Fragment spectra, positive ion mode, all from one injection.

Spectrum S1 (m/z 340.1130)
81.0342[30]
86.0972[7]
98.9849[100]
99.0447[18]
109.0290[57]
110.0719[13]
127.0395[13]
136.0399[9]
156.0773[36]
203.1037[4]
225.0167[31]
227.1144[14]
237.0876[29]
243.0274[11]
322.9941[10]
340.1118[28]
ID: Fragments with one fitting formula: 156.0773 C6H10N3O2+, 127.0395 C6H7O3+, 110.0719 C5H8N3+, 109.0290 C6H5O2+, 99.0447 C5H7O2+, 86.0972 C5H12N+, 81.0342 C5H5O+. Formula: undetermined. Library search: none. Eluted at 160 s.

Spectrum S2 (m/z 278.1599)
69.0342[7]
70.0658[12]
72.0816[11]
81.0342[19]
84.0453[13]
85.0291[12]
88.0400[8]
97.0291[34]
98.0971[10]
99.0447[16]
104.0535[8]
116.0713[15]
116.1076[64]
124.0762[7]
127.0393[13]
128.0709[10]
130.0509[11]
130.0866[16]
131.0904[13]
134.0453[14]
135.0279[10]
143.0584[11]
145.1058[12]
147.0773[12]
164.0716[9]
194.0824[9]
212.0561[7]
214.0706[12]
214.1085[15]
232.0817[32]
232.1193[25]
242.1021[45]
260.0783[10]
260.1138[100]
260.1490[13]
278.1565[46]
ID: Losses from the precursor: C2H6O to 232.1193, C6H10O5 to 116.1076, C6H12O6 to 98.0971. Fragments with one fitting formula: 130.0866 C6H12NO2+, 130.0509 C5H8NO3+, 128.0709 C6H10NO2+, 116.1076 C6H14NO+, 116.0713 C5H10NO2+, 99.0447 C5H7O2+, 98.0971 C6H12N+, 88.0400 C3H6NO2+, 85.0291 C4H5O2+, 84.0453 C4H6NO+, 81.0342 C5H5O+, 72.0816 C4H10N+, 70.0658 C4H8N+, 69.0342 C4H5O+. Formula: undetermined. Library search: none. Eluted at 160 s.

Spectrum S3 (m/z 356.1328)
70.0658[13] = C4H8N+
72.0816[6] = C4H10N+
81.0340[4] = C5H5O+
84.0447[3] = C4H6NO+
86.0967[2] = C5H12N+
87.0444[2] = C4H7O2+
97.0286[3] = C5H5O2+
110.0719[16] = C5H8N3+
111.0747[3]
114.0554[3] = C5H8NO2+
126.0548[3] = C6H8NO2+
133.0647[3] = C9H9O+
156.0773[28] = C6H10N3O2+
157.0808[10]
158.0819[5]
162.0908[3]
166.0624[5] = C7H8N3O2+
168.0649[2]
172.1520[3]
207.0650[4] = C9H9N3O3+•
223.1540[2]
225.0754[2]
225.0978[4]
234.1240[2]
243.1091[8]
249.0972[2]
251.1497[5]
252.0869[2]
268.0819[2]
276.1221[2]
292.1185[4] = C13H16N4O4+•
302.1025[3]
310.1321[4] = C16H16N5O2+
320.1143[12]
338.1246[33]
356.1357[100] = C17H18N5O4+ (precursor)
ID: Ion formula probably C17H18N5O4+. Eluted at 160 s.

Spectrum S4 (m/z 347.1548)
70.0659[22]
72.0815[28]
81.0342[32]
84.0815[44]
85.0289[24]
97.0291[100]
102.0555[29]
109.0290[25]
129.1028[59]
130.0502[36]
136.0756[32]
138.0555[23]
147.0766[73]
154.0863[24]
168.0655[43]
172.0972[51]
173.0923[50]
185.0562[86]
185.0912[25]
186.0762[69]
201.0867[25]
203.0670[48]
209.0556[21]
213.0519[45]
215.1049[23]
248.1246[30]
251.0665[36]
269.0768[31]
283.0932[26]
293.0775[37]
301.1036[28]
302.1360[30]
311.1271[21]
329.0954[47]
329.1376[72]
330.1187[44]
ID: Losses from the precursor: CH3NO to 302.1360. Fragments with one fitting formula: 173.0923 C7H13N2O3+, 172.0972 C8H14NO3+, 147.0766 C5H11N2O3+, 138.0555 C7H8NO2+, 130.0502 C5H8NO3+, 129.1028 C6H13N2O+, 109.0290 C6H5O2+, 102.0555 C4H8NO2+, 97.0291 C5H5O2+, 85.0289 C4H5O2+, 84.0815 C5H10N+, 81.0342 C5H5O+, 72.0815 C4H10N+, 70.0659 C4H8N+. Formula: undetermined. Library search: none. Eluted at 160 s.

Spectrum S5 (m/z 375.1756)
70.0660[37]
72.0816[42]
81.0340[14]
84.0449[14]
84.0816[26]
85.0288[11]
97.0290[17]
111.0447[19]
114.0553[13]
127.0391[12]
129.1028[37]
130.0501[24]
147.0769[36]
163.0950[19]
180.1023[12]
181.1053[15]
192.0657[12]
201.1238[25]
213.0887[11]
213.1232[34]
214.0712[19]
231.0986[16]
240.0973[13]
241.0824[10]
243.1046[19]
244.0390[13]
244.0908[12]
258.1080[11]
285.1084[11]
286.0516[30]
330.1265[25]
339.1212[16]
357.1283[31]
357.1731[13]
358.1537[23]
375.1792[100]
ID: Losses from the precursor: C6H10O5 to 213.1232. Fragments with one fitting formula: 147.0769 C5H11N2O3+, 130.0501 C5H8NO3+, 129.1028 C6H13N2O+, 127.0391 C6H7O3+, 114.0553 C5H8NO2+, 111.0447 C6H7O2+, 97.0290 C5H5O2+, 85.0288 C4H5O2+, 84.0816 C5H10N+, 84.0449 C4H6NO+, 81.0340 C5H5O+, 72.0816 C4H10N+, 70.0660 C4H8N+. Tentative formulas, best first: C16H27N2O8+ (score 0.22, explains 57%). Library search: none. Eluted at 160 s.

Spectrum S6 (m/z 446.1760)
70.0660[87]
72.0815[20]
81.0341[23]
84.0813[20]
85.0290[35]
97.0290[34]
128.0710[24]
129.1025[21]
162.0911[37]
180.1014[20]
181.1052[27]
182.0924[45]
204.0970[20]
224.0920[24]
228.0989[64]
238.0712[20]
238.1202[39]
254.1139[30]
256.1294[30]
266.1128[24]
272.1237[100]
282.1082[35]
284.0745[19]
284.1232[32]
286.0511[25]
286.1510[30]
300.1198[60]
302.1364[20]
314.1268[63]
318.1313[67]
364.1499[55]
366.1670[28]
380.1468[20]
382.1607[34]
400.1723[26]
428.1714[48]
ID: Losses from the precursor: CH2O2 to 400.1723, C6H10O4 to 300.1198. Fragments with one fitting formula: 129.1025 C6H13N2O+, 128.0710 C6H10NO2+, 97.0290 C5H5O2+, 85.0290 C4H5O2+, 84.0813 C5H10N+, 81.0341 C5H5O+, 72.0815 C4H10N+. Formula: undetermined. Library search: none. Eluted at 160 s.

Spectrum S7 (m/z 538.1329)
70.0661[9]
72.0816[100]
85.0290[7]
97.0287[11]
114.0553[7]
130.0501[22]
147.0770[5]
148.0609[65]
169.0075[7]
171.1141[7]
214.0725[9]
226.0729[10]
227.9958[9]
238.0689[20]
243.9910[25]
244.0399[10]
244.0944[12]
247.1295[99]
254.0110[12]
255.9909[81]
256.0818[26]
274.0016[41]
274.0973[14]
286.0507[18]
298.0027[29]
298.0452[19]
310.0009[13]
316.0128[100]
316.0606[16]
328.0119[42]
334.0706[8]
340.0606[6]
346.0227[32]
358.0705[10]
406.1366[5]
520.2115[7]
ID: Losses from the precursor: C6H12O6 to 358.0705. Fragments with one fitting formula: 171.1141 C8H15N2O2+, 148.0609 C5H10NO4+, 147.0770 C5H11N2O3+, 130.0501 C5H8NO3+, 114.0553 C5H8NO2+, 97.0287 C5H5O2+, 85.0290 C4H5O2+, 72.0816 C4H10N+. Formula: undetermined. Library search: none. Eluted at 161 s.

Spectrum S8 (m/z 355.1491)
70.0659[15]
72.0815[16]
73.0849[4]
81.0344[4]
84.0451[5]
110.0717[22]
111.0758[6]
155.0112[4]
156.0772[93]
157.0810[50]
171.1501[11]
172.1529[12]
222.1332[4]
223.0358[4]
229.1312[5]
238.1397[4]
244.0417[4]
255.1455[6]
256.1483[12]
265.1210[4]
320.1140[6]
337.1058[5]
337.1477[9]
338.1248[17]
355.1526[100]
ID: Losses from the precursor: NH3 to 338.1248. Fragments with one fitting formula: 171.1501 C9H19N2O+, 156.0772 C6H10N3O2+, 110.0717 C5H8N3+, 84.0451 C4H6NO+, 72.0815 C4H10N+, 70.0659 C4H8N+. Formula: undetermined. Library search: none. Eluted at 161 s.

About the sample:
Source given for the study: cereal vinegar sediment (food)
Instrument: Q Exactive HF-X
Sample metadata: extract: 80% methanol; material: cereal vinegar sediment; method: positive mode, HSS T3, Q Exactive HF-X
Title: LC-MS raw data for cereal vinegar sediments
